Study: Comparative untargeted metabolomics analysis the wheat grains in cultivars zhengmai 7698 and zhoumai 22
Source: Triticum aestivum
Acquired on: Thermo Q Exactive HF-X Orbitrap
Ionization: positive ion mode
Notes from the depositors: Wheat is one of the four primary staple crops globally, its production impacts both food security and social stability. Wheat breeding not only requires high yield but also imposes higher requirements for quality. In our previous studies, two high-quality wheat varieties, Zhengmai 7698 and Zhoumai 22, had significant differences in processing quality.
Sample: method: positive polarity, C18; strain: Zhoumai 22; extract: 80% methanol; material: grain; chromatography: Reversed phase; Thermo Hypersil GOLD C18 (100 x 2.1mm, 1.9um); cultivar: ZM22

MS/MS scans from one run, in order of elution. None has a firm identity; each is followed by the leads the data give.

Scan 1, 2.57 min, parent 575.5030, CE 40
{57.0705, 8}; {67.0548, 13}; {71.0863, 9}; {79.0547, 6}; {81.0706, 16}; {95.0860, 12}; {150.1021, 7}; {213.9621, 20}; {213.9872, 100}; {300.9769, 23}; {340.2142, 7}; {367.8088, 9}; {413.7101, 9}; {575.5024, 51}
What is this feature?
Ion formula probably C37H67O4+. A better scan would help confirm this. Much of the strong signal is not assigned to this ion.

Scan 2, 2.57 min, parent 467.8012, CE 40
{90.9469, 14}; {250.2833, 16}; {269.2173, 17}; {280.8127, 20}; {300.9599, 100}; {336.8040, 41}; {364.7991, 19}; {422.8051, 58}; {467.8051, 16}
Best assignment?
Reads as inorganic or metal-containing ion. Estimated probability 0.80.

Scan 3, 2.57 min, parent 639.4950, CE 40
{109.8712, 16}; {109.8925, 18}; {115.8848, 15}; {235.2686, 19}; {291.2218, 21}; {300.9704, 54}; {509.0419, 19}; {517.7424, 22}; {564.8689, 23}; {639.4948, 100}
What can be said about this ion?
Ion formula probably C39H68NaO5+. This ion alone may not settle the call. Much of the strong signal is not assigned to this ion.

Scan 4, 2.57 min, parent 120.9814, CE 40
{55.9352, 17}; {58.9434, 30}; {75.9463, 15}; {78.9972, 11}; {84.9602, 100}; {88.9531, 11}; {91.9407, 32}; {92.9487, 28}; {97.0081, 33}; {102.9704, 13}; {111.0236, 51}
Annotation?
Reads as inorganic or metal-containing ion. Estimated probability 0.80. The spectrum may be mixed.

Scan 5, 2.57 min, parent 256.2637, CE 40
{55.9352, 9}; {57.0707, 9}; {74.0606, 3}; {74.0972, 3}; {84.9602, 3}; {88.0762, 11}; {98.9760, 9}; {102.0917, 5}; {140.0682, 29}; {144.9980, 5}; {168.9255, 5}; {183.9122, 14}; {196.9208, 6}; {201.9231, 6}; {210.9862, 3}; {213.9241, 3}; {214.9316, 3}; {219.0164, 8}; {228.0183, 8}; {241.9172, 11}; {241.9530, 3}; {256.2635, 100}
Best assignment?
Ion C16H34NO+, likely [M+H]+ of C16H33NO; structure open.

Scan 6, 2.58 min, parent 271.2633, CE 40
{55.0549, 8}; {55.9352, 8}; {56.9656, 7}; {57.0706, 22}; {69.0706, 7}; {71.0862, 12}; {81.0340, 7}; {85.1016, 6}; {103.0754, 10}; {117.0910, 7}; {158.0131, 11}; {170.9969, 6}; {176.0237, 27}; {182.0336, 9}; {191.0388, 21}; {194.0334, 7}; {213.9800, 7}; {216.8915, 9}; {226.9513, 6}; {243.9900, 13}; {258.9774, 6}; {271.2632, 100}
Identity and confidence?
Ion C17H35O2+, likely [M+H]+ of C17H34O2; structure open.

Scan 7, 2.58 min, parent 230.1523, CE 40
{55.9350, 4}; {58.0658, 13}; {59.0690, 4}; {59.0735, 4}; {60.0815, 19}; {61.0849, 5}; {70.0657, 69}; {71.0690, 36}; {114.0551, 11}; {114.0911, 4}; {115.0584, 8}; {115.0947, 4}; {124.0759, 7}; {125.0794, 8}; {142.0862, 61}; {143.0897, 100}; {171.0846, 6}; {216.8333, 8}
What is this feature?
By mass alone: 124.0759 C7H10NO+, 70.0657 C4H8N+, 60.0815 C3H10N+, 58.0658 C3H8N+. Commonly read as 70.0657 (proline immonium), though other structures fit. The spectrum may be mixed.

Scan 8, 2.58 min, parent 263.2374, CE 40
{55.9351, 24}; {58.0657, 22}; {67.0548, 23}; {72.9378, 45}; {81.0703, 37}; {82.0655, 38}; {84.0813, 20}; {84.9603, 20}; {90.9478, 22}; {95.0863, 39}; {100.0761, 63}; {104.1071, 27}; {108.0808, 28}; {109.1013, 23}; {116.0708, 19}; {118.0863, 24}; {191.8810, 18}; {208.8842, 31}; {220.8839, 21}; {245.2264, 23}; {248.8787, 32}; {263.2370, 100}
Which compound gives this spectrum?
Mass differences fit H2O to 245.2264. By mass alone: 109.1013 C8H13+, 95.0863 C7H11+, 81.0703 C6H9+, 67.0548 C5H7+, 58.0657 C3H8N+. The spectrum may be mixed.
